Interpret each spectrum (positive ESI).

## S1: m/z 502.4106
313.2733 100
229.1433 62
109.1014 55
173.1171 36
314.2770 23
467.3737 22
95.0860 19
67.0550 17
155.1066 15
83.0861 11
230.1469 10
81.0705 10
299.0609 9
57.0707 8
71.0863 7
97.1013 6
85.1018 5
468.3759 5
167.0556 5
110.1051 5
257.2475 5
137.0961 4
Ion formula C28H56NO6+; adduct and structure open. Class: Glycerolipids. (p = 1.00). Eluted at 1473 s.
Fragment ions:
  57.0707 = C4H9+
  67.0550 = C5H7+
  71.0863 = C5H11+
  81.0705 = C6H9+
  83.0861 = C6H11+
  85.1018 = C6H13+
  95.0860 = C7H11+
  97.1013 = C7H13+
  109.1014 = C8H13+
  137.0961 = C9H13O+
  155.1066 = C9H15O2+
  167.0556 = C5H11O6+
  173.1171 = C9H17O3+
  229.1433 = C12H21O4+
  257.2475 = C16H33O2+
  467.3737 = C28H51O5+ (loss of H2O + NH3)

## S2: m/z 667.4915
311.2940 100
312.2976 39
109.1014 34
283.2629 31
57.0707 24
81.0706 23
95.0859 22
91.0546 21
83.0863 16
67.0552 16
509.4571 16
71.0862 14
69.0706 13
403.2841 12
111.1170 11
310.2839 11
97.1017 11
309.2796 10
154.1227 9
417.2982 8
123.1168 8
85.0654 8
C40H68NaO6+; most likely C40H68O6 as [M+Na]+. No structure assigned. Another ion of the same compound would help confirm this. (p = 0.92). Eluted at 1488 s.
Fragment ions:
  57.0707 = C4H9+
  67.0552 = C5H7+
  69.0706 = C5H9+
  71.0862 = C5H11+
  81.0706 = C6H9+
  83.0863 = C6H11+
  85.0654 = C5H9O+
  91.0546 = C7H7+
  95.0859 = C7H11+
  97.1017 = C7H13+
  109.1014 = C8H13+
  111.1170 = C8H15+
  123.1168 = C9H15+
  283.2629 = C18H35O2+
  309.2796 = C20H37O2+
  403.2841 = C25H39O4+
  417.2982 = C24H42NaO4+
  509.4571 = C32H61O4+ (loss of C8H7NaO2)

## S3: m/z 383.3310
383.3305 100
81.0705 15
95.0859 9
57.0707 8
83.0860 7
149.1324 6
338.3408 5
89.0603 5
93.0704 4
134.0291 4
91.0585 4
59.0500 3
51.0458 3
Best ion formula, uncertain: C27H43O+. (p = 0.81). Eluted at 1484 s.
Possible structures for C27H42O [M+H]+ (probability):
  3,5-cholestadien-7-one, CC(C)CCCC(C)C1CCC2C3C(=O)C=C4C=CCCC4(C)C3CCC12C 0.16
  CC(C)CCCC(C)C1CCC2C3C(C=O)=C4C=CCCC4(C)C3CCC12C 0.09
  CC(C)CCCC(C)C1CCC2C3C=CC4CC(=O)C=CC4(C)C3CCC12C 0.06
  other 0.69
Fragment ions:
  57.0707 = C4H9+
  59.0500 = C3H7O+
  81.0705 = C6H9+
  83.0860 = C6H11+
  93.0704 = C7H9+
  95.0859 = C7H11+
  149.1324 = C11H17+
  383.3305 = C27H43O+ (precursor)

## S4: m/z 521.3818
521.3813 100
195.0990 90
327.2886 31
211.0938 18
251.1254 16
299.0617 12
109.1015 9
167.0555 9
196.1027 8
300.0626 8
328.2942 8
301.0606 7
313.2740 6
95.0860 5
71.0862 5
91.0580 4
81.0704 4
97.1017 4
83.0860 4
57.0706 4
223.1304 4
Best ion formula, uncertain: C29H54NaO6+. Eluted at 1468 s.
Fragment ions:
  57.0706 = C4H9+
  71.0862 = C5H11+
  81.0704 = C6H9+
  83.0860 = C6H11+
  95.0860 = C7H11+
  97.1017 = C7H13+
  109.1015 = C8H13+
  167.0555 = C5H11O6+
  195.0990 = C9H16NaO3+
  211.0938 = C9H16NaO4+
  223.1304 = C11H20NaO3+
  251.1254 = C12H20NaO4+
  313.2740 = C19H37O3+
  521.3813 = C29H54NaO6+ (precursor)

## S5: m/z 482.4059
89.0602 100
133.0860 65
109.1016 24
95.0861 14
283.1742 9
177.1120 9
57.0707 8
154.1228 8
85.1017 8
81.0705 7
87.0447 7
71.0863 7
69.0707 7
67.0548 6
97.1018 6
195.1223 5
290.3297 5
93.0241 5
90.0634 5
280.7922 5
C25H56NO7+; most likely C25H52O7 as [M+NH4]+. No structure assigned. Class: Organooxygen compounds. (p = 0.89). Eluted at 1476 s.
Possible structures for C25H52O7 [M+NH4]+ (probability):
  CCCCCCCCCCCCCOCCOCCOCCOCCOCCOCCO 0.21
  CCCCCCCCCCCC(C)OCCOCCOCCOCCOCCOCCO (in silico) 0.12
  CC(C)CCCCCCCCCCOCCOCCOCCOCCOCCOCCO 0.03
  other 0.64
Fragment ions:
  57.0707 = C4H9+
  67.0548 = C5H7+
  69.0707 = C5H9+
  71.0863 = C5H11+
  81.0705 = C6H9+
  85.1017 = C6H13+
  87.0447 = C4H7O2+
  95.0861 = C7H11+
  97.1018 = C7H13+
  109.1016 = C8H13+
  154.1228 = C9H16NO+
  195.1223 = C8H19O5+

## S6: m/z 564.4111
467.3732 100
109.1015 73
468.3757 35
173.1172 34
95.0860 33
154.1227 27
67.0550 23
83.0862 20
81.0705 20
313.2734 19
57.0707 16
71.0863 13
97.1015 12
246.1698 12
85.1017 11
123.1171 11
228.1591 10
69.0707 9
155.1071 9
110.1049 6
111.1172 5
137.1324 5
Small ions: 173.1172 C9H17O3+, 155.1071 C9H15O2+, 154.1227 C9H16NO+, 137.1324 C10H17+, 123.1171 C9H15+, 111.1172 C8H15+, 109.1015 C8H13+, 97.1015 C7H13+, 95.0860 C7H11+, 85.1017 C6H13+, 81.0705 C6H9+. Eluted at 1472 s.

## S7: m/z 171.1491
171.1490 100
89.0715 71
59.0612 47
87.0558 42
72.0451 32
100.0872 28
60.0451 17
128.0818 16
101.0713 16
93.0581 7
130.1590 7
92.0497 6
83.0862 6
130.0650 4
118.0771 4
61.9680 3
C9H19N2O+; most likely C9H18N2O as [M+H]+. No structure assigned. (p = 0.87). Eluted at 1471 s.
Fragment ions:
  59.0612 = C2H7N2+ (loss of C7H12O)
  60.0451 = C2H6NO+ (loss of C7H13N)
  72.0451 = C3H6NO+ (loss of C6H13N)
  83.0862 = C6H11+ (loss of C3H8N2O)
  87.0558 = C3H7N2O+ (loss of C6H12)
  89.0715 = C3H9N2O+ (loss of C6H10)
  92.0497 = C6H6N+ (loss of C3H13NO)
  93.0581 = C6H7N+•
  101.0713 = C4H9N2O+ (loss of C5H10)
  171.1490 = C9H19N2O+ (precursor)

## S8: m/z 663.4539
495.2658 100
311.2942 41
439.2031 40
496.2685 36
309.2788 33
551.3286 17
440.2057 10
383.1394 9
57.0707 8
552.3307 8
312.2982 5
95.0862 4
C42H64O4P+; most likely C42H63O4P as [M+H]+. No structure assigned. (p = 0.81). Eluted at 1473 s.
Possible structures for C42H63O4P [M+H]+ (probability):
  Tris(2,4-di-tert-butylphenyl)phosphate, CC(C)(C)c1ccc(OP(=O)(Oc2ccc(C(C)(C)C)cc2C(C)(C)C)Oc2ccc(C(C)(C)C)cc2C(C)(C)C)c(C(C)(C)C)c1 0.15
  tris(2,6-ditert-butylphenyl) phosphate, CC(C)(C)c1cccc(C(C)(C)C)c1OP(=O)(Oc1c(C(C)(C)C)cccc1C(C)(C)C)Oc1c(C(C)(C)C)cccc1C(C)(C)C 0.04
  other 0.81
Fragment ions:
  57.0707 = C4H9+
  95.0862 = C7H11+
  439.2031 = C26H32O4P+
  495.2658 = C30H40O4P+ (loss of C12H24)
  551.3286 = C34H48O4P+ (loss of C8H16)

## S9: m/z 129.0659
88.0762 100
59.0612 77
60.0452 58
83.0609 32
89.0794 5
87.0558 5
Ion formula C5H9N2O2+; adduct and structure open. (p = 0.99). Eluted at 1468 s.
Fragment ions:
  59.0612 = C2H7N2+ (loss of C3H2O2)
  60.0452 = C2H6NO+ (loss of C3H3NO)
  83.0609 = C4H7N2+ (loss of CH2O2)
  87.0558 = C3H7N2O+ (loss of C2H2O)

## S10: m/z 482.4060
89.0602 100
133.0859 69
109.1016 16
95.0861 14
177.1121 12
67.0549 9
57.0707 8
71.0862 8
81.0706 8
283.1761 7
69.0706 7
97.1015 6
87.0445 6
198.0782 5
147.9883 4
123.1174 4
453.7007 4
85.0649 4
C25H56NO7+; most likely C25H52O7 as [M+NH4]+. No structure assigned. Class: Organooxygen compounds. (p = 0.89). Eluted at 1487 s.
Possible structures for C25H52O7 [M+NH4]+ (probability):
  CCCCCCCCCCCCCOCCOCCOCCOCCOCCOCCO 0.21
  CCCCCCCCCCCC(C)OCCOCCOCCOCCOCCOCCO (in silico) 0.12
  CC(C)CCCCCCCCCCOCCOCCOCCOCCOCCOCCO 0.03
  other 0.64
Fragment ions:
  57.0707 = C4H9+
  67.0549 = C5H7+
  69.0706 = C5H9+
  71.0862 = C5H11+
  81.0706 = C6H9+
  85.0649 = C5H9O+
  87.0445 = C4H7O2+
  95.0861 = C7H11+
  97.1015 = C7H13+
  109.1016 = C8H13+
  123.1174 = C9H15+
  283.1761 = C12H27O7+ (loss of C13H29N)

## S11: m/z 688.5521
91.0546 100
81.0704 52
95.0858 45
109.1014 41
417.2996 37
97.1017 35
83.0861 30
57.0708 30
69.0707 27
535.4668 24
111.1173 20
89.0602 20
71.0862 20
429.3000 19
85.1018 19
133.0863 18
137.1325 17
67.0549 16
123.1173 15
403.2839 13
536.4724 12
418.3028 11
C42H74NO6+; most likely C42H70O6 as [M+NH4]+. No structure assigned. (p = 0.75). Eluted at 1477 s.
Fragment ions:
  57.0708 = C4H9+
  67.0549 = C5H7+
  69.0707 = C5H9+
  71.0862 = C5H11+
  81.0704 = C6H9+
  83.0861 = C6H11+
  85.1018 = C6H13+
  91.0546 = C7H7+
  95.0858 = C7H11+
  97.1017 = C7H13+
  109.1014 = C8H13+
  111.1173 = C8H15+
  123.1173 = C9H15+
  137.1325 = C10H17+
  417.2996 = C26H41O4+
  429.3000 = C27H41O4+

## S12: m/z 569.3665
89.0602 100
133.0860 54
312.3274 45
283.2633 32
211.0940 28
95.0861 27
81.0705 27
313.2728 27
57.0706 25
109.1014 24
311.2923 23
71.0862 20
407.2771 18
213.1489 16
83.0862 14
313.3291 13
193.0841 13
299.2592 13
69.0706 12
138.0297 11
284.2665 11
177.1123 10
Small ions: 138.0297 C5H4N3O2+, 133.0860 C6H13O3+, 109.1014 C8H13+, 95.0861 C7H11+, 89.0602 C4H9O2+, 83.0862 C6H11+, 81.0705 C6H9+. Commonly read as 133.0860 (polyethylene glycol unit), 89.0602 (polyethylene glycol unit), though other structures fit. Tentative formulas, best first: C27H49N6O7+ 0.12. Eluted at 1476 s.

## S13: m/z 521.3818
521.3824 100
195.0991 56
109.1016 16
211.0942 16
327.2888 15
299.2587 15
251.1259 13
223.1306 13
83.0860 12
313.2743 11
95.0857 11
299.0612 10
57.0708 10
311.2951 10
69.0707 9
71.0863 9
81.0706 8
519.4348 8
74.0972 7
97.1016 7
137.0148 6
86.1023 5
Small ions: 109.1016 C8H13+, 97.1016 C7H13+, 95.0857 C7H11+, 83.0860 C6H11+. Eluted at 1479 s.

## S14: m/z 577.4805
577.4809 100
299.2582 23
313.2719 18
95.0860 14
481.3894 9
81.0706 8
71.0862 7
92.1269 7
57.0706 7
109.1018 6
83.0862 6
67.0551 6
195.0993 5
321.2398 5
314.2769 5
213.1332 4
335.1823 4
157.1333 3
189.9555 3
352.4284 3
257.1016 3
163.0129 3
Best ion formula, uncertain: C34H66NaO5+. Eluted at 1474 s.
Fragment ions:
  57.0706 = C4H9+
  67.0551 = C5H7+
  71.0862 = C5H11+
  81.0706 = C6H9+
  83.0862 = C6H11+
  95.0860 = C7H11+
  109.1018 = C8H13+
  195.0993 = C9H16NaO3+
  299.2582 = C18H35O3+
  321.2398 = C18H34NaO3+
  577.4809 = C34H66NaO5+ (precursor)

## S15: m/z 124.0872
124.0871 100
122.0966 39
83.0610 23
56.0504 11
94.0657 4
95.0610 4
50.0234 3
Ion formula C6H10N3+; adduct and structure open. Eluted at 1478 s.

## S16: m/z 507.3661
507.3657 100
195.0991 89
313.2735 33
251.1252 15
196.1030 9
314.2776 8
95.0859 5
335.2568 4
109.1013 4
Best ion formula, uncertain: C28H52NaO6+. Eluted at 1475 s.
Fragment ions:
  95.0859 = C7H11+
  109.1013 = C8H13+
  195.0991 = C9H16NaO3+
  251.1252 = C12H20NaO4+
  313.2735 = C19H37O3+ (loss of C9H15NaO3)
  335.2568 = C19H36NaO3+ (loss of C9H16O3)
  507.3657 = C28H52NaO6+ (precursor)

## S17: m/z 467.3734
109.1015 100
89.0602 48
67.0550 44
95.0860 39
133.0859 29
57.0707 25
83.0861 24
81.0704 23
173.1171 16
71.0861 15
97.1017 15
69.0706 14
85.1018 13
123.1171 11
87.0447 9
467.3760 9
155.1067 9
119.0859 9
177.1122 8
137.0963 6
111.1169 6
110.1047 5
Best ion formula, uncertain: C28H51O5+. (p = 0.75). Eluted at 1474 s.
Fragment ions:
  57.0707 = C4H9+
  67.0550 = C5H7+
  69.0706 = C5H9+
  71.0861 = C5H11+
  81.0704 = C6H9+
  83.0861 = C6H11+
  85.1018 = C6H13+
  87.0447 = C4H7O2+
  95.0860 = C7H11+
  97.1017 = C7H13+
  109.1015 = C8H13+
  111.1169 = C8H15+
  119.0859 = C9H11+
  123.1171 = C9H15+
  137.0963 = C9H13O+
  155.1067 = C9H15O2+
  173.1171 = C9H17O3+
  467.3760 = C28H51O5+ (precursor)

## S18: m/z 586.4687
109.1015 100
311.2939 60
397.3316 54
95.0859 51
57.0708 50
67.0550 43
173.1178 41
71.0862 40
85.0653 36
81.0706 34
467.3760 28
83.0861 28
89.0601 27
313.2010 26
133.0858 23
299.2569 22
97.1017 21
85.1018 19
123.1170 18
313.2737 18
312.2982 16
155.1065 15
Best ion formula, uncertain: C33H64NO7+. (p = 0.89). Eluted at 1486 s.
Fragment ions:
  57.0708 = C4H9+
  67.0550 = C5H7+
  71.0862 = C5H11+
  81.0706 = C6H9+
  83.0861 = C6H11+
  85.0653 = C5H9O+
  85.1018 = C6H13+
  95.0859 = C7H11+
  97.1017 = C7H13+
  109.1015 = C8H13+
  123.1170 = C9H15+
  155.1065 = C9H15O2+
  173.1178 = C9H17O3+
  313.2010 = C17H29O5+
  313.2737 = C19H37O3+
  397.3316 = C24H45O4+ (loss of C9H19NO3)
  467.3760 = C31H49NO2+•

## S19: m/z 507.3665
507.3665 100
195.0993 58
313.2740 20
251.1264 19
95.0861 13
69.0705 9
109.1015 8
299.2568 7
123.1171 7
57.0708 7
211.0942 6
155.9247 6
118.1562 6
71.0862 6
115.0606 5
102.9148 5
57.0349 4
Best ion formula, uncertain: C28H52NaO6+. Eluted at 1487 s.
Fragment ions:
  57.0708 = C4H9+
  69.0705 = C5H9+
  71.0862 = C5H11+
  95.0861 = C7H11+
  109.1015 = C8H13+
  123.1171 = C9H15+
  195.0993 = C9H16NaO3+
  211.0942 = C9H16NaO4+
  251.1264 = C12H20NaO4+
  313.2740 = C19H37O3+ (loss of C9H15NaO3)
  507.3665 = C28H52NaO6+ (precursor)

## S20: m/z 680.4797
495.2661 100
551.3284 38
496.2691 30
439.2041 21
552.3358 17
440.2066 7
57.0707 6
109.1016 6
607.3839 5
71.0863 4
[M+NH4]+ of C42H63O4P; a weak lead is Tris(2,4-di-tert-butylphenyl)phosphate, CC(C)(C)c1ccc(OP(=O)(Oc2ccc(C(C)(C)C)cc2C(C)(C)C)Oc2ccc(C(C)(C)C)cc2C(C)(C)C)c(C(C)(C)C)c1 or something close to it. (p = 0.64). Eluted at 1471 s.
Possible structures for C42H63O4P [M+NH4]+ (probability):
  Tris(2,4-di-tert-butylphenyl)phosphate, CC(C)(C)c1ccc(OP(=O)(Oc2ccc(C(C)(C)C)cc2C(C)(C)C)Oc2ccc(C(C)(C)C)cc2C(C)(C)C)c(C(C)(C)C)c1 0.43
  tris(3,5-ditert-butylphenyl) phosphate, CC(C)(C)c1cc(OP(=O)(Oc2cc(C(C)(C)C)cc(C(C)(C)C)c2)Oc2cc(C(C)(C)C)cc(C(C)(C)C)c2)cc(C(C)(C)C)c1 0.05
  other 0.52
Fragment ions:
  57.0707 = C4H9+
  71.0863 = C5H11+
  109.1016 = C8H13+
  439.2041 = C26H32O4P+
  495.2661 = C30H40O4P+ (loss of C12H27N)
  551.3284 = C34H48O4P+ (loss of C8H19N)

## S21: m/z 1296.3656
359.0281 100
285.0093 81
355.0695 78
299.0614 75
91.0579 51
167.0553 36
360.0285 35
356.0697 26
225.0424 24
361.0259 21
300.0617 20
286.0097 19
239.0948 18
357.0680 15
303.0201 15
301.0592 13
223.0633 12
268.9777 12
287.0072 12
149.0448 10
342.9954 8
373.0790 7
Likely siloxane background ion. (p = 0.95). Eluted at 1483 s.

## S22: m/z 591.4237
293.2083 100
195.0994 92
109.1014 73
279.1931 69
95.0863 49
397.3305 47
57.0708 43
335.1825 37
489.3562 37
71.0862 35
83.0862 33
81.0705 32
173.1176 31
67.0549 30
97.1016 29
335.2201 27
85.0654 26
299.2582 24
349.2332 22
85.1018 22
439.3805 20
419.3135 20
Best ion formula, uncertain: C33H60NaO7+. Another ion of the same compound would help confirm this. (p = 0.88). Eluted at 1475 s.
Fragment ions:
  57.0708 = C4H9+
  67.0549 = C5H7+
  71.0862 = C5H11+
  81.0705 = C6H9+
  83.0862 = C6H11+
  85.0654 = C5H9O+
  85.1018 = C6H13+
  95.0863 = C7H11+
  97.1016 = C7H13+
  109.1014 = C8H13+
  173.1176 = C9H17O3+
  195.0994 = C9H16NaO3+
  279.1931 = C15H28NaO3+
  299.2582 = C18H35O3+
  335.2201 = C18H32NaO4+
  397.3305 = C22H46NaO4+ (loss of C11H14O3)
  419.3135 = C24H44NaO4+ (loss of C9H16O3)
  489.3562 = C28H50NaO5+ (loss of C5H10O2)

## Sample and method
Organism or sample type: Streptomyces nojiriensis
MS platform: Q Exactive HF
Study design: Test upload of LC-MS data from Streptomyces nojiriensis, strain JCM3382, with three runs that appear to be replicates.
Sample metadata: strain: JCM3382
Study: Test upload 20210730 test Data set
